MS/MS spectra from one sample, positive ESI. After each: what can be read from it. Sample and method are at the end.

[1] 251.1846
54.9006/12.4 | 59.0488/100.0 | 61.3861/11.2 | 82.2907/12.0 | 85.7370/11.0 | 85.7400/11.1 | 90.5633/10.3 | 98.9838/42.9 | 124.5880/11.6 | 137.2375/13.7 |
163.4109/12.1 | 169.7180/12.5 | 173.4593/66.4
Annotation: Ion formula probably C12H27O5+. Much of the strong signal is not assigned to this ion. Elutes at 12.1 min. Collision energy 35.

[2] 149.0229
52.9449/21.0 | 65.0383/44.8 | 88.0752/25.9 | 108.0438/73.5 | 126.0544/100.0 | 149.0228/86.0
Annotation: Composition C8H5O3+; not identified further. A better scan would help confirm this. Much of the strong signal is not assigned to this ion. The spectrum may be mixed. Elutes at 12.2 min. Collision energy 35.

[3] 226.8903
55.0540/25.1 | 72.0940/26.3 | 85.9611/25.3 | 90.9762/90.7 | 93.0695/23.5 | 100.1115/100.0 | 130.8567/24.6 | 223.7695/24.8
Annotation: Likely inorganic or metal-containing ion. A better scan would help confirm this. Estimated probability 0.78. The spectrum may be mixed. Elutes at 12.4 min. Collision energy 35.

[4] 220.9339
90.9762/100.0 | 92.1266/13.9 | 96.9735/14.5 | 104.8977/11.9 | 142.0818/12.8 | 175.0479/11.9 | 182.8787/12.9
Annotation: Likely inorganic or metal-containing ion. Estimated probability 0.65. Elutes at 12.3 min. Collision energy 35.

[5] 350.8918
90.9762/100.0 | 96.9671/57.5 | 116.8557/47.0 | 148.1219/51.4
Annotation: Likely inorganic or metal-containing ion. Estimated probability 0.65. Elutes at 12.2 min. Collision energy 35.

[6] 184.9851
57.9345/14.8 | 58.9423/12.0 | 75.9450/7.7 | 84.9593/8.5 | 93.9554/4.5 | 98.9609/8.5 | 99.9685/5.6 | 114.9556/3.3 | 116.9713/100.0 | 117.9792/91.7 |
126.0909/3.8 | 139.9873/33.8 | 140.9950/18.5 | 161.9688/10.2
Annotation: Likely inorganic or metal-containing ion. Estimated probability 0.80. Elutes at 12.1 min. Collision energy 35.

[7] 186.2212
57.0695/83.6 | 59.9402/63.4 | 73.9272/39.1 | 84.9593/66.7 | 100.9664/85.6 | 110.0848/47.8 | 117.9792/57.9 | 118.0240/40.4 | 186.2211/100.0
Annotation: Composition C12H28N+; not identified further. Much of the strong signal is not assigned to this ion. Elutes at 12.2 min. Collision energy 35.

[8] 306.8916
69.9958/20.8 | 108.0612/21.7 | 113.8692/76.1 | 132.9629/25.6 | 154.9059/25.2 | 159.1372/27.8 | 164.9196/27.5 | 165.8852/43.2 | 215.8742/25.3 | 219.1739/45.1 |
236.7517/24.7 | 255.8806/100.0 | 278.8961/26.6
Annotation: Likely inorganic or metal-containing ion. Estimated probability 0.65. Elutes at 12.1 min. Collision energy 35.

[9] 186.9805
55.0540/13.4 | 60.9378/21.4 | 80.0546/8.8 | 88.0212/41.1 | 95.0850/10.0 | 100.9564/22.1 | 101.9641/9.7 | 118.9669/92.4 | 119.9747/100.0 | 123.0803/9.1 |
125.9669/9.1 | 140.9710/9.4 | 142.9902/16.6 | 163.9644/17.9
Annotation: Likely inorganic or metal-containing ion. Estimated probability 0.80. The spectrum may be mixed. Elutes at 12.1 min. Collision energy 35.

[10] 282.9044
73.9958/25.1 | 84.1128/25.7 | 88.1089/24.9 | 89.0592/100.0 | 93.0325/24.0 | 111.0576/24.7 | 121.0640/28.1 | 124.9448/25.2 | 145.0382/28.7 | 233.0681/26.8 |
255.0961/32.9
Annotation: Formula: undetermined. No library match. The spectrum may be mixed. Elutes at 12.1 min. Collision energy 35.

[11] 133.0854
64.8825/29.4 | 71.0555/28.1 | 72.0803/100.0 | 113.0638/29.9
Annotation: Composition C6H13O3+; not identified further. Much of the strong signal is not assigned to this ion. Elutes at 12.2 min. Collision energy 35.

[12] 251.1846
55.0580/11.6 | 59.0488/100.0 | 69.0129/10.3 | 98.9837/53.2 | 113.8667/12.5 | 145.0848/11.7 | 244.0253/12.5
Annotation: Composition C12H27O5+; not identified further. A better scan would help confirm this. Much of the strong signal is not assigned to this ion. Elutes at 12.2 min. Collision energy 35.

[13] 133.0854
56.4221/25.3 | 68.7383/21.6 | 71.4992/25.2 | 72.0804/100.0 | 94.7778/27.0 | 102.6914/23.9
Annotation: Composition C6H13O3+; not identified further. A better scan would help confirm this. Much of the strong signal is not assigned to this ion. Elutes at 12.3 min. Collision energy 35.

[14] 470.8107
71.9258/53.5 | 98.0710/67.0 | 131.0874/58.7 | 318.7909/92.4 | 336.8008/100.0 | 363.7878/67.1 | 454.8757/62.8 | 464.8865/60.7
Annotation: Likely inorganic or metal-containing ion. Estimated probability 0.65. Elutes at 12.1 min. Collision energy 35.

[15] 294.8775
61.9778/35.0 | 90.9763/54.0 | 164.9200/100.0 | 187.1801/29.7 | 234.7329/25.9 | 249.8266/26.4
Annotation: Likely inorganic or metal-containing ion. Estimated probability 0.65. The spectrum may be mixed. Elutes at 12.3 min. Collision energy 35.

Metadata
Organism or sample type: Homo sapiens
MS platform: Obitrap ID-X Tribrid
Clinical group: deceased body donor
Time: 2-10 days (fresh, pre-placement)
Method: HILIC, positive ESI, metabolomics
Material: tibial bone
Decomposition stage: Fresh
Title: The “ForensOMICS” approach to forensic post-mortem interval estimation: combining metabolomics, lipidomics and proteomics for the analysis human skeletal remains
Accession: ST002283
